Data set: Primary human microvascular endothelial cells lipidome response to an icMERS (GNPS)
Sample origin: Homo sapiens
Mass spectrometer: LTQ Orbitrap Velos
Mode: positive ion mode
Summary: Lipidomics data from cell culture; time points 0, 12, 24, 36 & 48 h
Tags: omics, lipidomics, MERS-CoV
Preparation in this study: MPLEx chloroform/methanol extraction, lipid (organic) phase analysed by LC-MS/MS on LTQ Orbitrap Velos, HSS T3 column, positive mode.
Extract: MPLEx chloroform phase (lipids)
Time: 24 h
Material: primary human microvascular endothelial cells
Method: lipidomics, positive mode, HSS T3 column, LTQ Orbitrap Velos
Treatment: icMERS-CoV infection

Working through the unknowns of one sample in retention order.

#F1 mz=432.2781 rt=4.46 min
strong (>30%): 133.086 [C6H13O3+ (piece *CCOCCOCCO)]
medium (5-30%): 177.112 [C8H17O4+ (piece *CCOCCOCCOCCO)] 100.112 415.252 [C18H39O10+ (loss of NH3)] 105.069 [C8H9+]
weak (<5%): 172.156 221.138 [C10H21O5+ (piece *CCOCCOCCOCCOCCO)] 121.064 371.225 131.070 327.201 157.133 283.175 175.096 239.147 155.154
Result: [M+NH4]+ of C18H38O10, probably Nonaethylene glycol, OCCOCCOCCOCCOCCOCCOCCOCCOCCO.
Candidates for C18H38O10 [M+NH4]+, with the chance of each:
- Nonaethylene glycol, OCCOCCOCCOCCOCCOCCOCCOCCOCCO, p=76%
- other, p=24%

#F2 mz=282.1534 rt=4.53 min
strong (>30%): 265.127 [C11H21O7+ (loss of NH3)] 133.049 [C5H9O4+] 177.075 [C7H13O5+] 133.085 [C6H13O3+] 177.111 [C8H17O4+]
medium (5-30%): 282.154 [precursor]
weak (<5%): 250.176 221.101 265.170 265.161 222.153 224.134 224.099
Result: [M+NH4]+ of C11H20O7; best candidate, uncertain: 1,3,6,9,12,15-hexaoxacycloheptadecan-2-one, O=C1OCCOCCOCCOCCOCCO1.
Candidates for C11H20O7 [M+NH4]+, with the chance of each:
- 1,3,6,9,12,15-hexaoxacycloheptadecan-2-one, O=C1OCCOCCOCCOCCOCCO1, p=69%
- 1,3,6,9,12,15-hexaoxacycloheptadecan-4-one, O=C1COCCOCCOCCOCCOCO1, p=3%
- other, p=28%

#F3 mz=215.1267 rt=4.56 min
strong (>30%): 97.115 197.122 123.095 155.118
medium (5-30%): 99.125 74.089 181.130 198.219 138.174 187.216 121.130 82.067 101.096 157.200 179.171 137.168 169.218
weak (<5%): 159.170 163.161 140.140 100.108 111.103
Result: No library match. No formula scored well. Fragments with one fitting formula: 155.118 C8H15N2O+, 101.096 C6H13O+.

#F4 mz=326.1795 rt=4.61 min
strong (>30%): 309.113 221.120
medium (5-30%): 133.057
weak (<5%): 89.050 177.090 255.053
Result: The ion is C13H28NO8+. This scan alone may not settle the call. Much of the strong signal is not assigned to this ion.

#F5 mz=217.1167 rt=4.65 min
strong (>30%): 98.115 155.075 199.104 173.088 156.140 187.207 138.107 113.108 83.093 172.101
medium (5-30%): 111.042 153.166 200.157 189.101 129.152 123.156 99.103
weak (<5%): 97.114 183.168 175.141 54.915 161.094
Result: Best ion formula, uncertain: C9H17N2O4+. This scan alone may not settle the call. Much of the strong signal is not assigned to this ion.

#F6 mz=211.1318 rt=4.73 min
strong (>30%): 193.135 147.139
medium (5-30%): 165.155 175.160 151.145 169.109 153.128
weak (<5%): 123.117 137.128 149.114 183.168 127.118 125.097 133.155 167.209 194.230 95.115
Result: The ion is C12H19O3+. This scan alone may not settle the call. Much of the strong signal is not assigned to this ion.

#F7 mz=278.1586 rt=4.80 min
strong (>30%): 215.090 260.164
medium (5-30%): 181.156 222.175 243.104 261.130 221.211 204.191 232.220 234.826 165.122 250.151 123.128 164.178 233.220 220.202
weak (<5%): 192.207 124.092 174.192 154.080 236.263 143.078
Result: Best ion formula, uncertain: C12H24NO6+.

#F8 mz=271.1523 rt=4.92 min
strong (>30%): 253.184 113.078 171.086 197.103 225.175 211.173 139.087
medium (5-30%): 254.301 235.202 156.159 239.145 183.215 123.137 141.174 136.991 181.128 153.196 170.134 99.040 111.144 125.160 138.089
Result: Best ion formula, uncertain: C14H23O5+. This scan alone may not settle the call. Much of the strong signal is not assigned to this ion.

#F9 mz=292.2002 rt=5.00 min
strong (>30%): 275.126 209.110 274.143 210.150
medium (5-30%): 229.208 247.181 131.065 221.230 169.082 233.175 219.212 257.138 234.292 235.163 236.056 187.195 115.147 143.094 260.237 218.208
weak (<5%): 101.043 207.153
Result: Best ion formula, uncertain: C16H26N3O2+. This scan alone may not settle the call.

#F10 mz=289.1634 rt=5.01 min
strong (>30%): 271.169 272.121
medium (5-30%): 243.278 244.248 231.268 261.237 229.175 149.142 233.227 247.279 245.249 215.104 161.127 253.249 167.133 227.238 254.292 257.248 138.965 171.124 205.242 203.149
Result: Best ion formula, uncertain: C14H25O6+. This ion alone may not settle the call. Much of the strong signal is not assigned to this ion.

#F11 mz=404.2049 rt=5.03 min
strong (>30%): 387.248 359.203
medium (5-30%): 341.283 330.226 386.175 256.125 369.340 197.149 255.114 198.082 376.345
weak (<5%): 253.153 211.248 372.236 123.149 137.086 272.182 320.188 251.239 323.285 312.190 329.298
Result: Best ion formula, uncertain: C22H30NO6+. This scan alone may not settle the call. Much of the strong signal is not assigned to this ion.

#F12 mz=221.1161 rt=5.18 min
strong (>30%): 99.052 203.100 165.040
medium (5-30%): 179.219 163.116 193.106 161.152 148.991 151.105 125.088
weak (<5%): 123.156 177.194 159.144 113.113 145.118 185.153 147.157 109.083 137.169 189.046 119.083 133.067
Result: The ion is C13H17O3+. This scan alone may not settle the call. Much of the strong signal is not assigned to this ion.

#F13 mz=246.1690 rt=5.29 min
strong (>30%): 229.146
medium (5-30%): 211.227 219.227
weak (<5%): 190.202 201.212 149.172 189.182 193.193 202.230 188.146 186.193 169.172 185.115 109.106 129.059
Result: Best ion formula, uncertain: C12H24NO4+.

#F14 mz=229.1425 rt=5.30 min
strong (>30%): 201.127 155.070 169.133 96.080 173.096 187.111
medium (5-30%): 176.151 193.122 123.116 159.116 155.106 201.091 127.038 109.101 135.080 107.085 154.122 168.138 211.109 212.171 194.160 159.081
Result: Best ion formula, uncertain: C12H21O4+. This ion alone may not settle the call.

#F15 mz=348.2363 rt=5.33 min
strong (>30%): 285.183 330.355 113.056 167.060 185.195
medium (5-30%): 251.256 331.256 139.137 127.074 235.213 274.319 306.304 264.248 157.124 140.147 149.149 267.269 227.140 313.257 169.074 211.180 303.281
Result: Best ion formula, uncertain: C17H34NO6+. This scan alone may not settle the call. Much of the strong signal is not assigned to this ion.
